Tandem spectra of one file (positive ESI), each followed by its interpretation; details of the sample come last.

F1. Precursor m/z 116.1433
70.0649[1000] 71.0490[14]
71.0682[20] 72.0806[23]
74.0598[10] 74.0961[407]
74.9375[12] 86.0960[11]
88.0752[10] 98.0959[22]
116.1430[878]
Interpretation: Tentative composition C7H18N+. Retention time: 80 s.

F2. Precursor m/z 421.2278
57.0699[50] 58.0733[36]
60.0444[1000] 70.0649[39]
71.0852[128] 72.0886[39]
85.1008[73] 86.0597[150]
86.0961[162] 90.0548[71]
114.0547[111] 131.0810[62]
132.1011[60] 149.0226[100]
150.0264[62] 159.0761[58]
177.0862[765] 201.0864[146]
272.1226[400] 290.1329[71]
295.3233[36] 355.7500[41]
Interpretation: Low-mass fragments fit 90.0548 C3H8NO2+, 86.0961 C5H12N+, 86.0597 C4H8NO+, 85.1008 C6H13+, 71.0852 C5H11+, 60.0444 C2H6NO+. Commonly read as 86.0961 (leucine or isoleucine immonium), though other structures fit. Formula: undetermined. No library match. Retention time: 80 s.

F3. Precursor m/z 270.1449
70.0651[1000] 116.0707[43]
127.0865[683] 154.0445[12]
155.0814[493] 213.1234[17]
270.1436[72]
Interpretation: Likely Gly-Pro-Pro, NCC(=O)N1CCCC1C(=O)N1CCCC1C(=O)O or a close isomer (C12H19N3O4, [M+H]+). Estimated probability 0.81. Retention time: 81 s.
Assigned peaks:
- 127.0865 C6H11N2O+
- 116.0707 C5H10NO2+
- 70.0651 C4H8N+
Ranked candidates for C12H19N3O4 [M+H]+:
- Gly-Pro-Pro, NCC(=O)N1CCCC1C(=O)N1CCCC1C(=O)O, p=0.81
- other, p=0.19

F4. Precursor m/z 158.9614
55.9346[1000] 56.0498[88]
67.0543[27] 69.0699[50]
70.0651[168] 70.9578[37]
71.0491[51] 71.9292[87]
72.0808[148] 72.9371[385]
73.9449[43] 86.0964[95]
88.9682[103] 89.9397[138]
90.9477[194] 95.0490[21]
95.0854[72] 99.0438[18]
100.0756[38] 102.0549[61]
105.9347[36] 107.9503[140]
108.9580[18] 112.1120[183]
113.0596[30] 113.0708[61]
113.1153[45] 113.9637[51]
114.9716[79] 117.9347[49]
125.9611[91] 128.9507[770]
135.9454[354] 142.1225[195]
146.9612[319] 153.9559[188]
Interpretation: Likely inorganic or metal-containing ion. Estimated probability 0.80. Retention time: 82 s.

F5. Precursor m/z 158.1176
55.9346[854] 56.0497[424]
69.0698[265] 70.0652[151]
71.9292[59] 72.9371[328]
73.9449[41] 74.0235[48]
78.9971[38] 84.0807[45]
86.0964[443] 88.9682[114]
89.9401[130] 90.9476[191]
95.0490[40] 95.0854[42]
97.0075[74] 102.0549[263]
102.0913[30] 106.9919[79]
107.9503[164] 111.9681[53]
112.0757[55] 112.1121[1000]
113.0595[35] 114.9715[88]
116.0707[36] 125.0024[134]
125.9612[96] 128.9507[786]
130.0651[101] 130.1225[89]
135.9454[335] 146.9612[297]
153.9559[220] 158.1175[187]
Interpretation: Tentative composition C8H16NO2+. This scan alone may not settle the call. Much of the strong signal is not assigned to this ion. Retention time: 82 s.

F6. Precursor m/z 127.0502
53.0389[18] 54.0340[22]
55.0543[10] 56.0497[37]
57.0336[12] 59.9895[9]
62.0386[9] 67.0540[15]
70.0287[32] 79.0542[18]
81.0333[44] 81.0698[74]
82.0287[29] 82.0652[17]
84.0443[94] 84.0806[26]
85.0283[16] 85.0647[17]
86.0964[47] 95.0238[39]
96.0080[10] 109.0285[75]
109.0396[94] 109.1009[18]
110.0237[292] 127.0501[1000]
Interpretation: Likely formula C5H6N2O2 ([M+H]+, ion C5H7N2O2+). This scan alone may not settle the call. Estimated probability 0.85. Retention time: 82 s.
Assigned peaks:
- 127.0501 C5H7N2O2+ precursor
- 110.0237 C5H4NO2+ (NH3 lost)
- 109.0396 C5H5N2O+ (H2O lost)
- 95.0238 C4H3N2O+ (CH4O lost)
- 85.0283 C4H5O2+ (CH2N2 lost)
- 84.0443 C4H6NO+ (HNCO lost)
- 82.0287 C4H4NO+ (CH3NO lost)
- 70.0287 C3H4NO+ (C2H3NO lost)
- 56.0497 C3H6N+ (C2HNO2 lost)
- 54.0340 C3H4N+ (C2H3NO2 lost)
- 53.0389 C4H5+ (CH2N2O2 lost)
Ranked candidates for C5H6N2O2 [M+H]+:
- Thymine, Cc1cnc(O)nc1O, p=0.39
- other, p=0.61

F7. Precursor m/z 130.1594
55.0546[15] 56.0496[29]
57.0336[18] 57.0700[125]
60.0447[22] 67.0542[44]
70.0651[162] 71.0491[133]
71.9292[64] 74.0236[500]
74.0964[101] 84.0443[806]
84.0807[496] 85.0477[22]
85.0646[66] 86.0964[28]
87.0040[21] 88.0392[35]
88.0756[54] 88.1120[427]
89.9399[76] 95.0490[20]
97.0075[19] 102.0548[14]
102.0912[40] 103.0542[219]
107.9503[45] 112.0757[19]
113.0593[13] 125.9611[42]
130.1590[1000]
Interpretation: Tentative composition C8H20N+. Much of the strong signal is not assigned to this ion. Retention time: 83 s.

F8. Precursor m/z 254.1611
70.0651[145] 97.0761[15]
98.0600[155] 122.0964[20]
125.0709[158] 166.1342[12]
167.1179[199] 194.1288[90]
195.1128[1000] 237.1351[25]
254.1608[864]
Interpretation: Low-mass fragments fit 70.0651 C4H8N+. Formula candidates: C10H24NO6+ (60% of fragment height). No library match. Retention time: 83 s.

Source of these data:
Species: Mus musculus
Acquired on: Q Exactive
Project: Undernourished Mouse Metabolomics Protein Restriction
